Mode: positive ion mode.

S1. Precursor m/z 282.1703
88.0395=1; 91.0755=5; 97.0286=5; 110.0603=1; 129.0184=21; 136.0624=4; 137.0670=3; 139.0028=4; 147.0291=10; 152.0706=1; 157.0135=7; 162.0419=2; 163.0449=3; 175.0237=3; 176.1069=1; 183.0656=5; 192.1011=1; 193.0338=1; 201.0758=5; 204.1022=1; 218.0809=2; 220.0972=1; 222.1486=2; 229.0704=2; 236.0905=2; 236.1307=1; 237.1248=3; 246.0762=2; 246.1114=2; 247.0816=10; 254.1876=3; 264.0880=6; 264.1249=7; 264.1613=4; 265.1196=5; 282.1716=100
Ion formula C15H24NO4+; adduct and structure open. Retention time: 2.4 min.

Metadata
Source given for the study: environmental samples
Acquired on: Q Exactive
Study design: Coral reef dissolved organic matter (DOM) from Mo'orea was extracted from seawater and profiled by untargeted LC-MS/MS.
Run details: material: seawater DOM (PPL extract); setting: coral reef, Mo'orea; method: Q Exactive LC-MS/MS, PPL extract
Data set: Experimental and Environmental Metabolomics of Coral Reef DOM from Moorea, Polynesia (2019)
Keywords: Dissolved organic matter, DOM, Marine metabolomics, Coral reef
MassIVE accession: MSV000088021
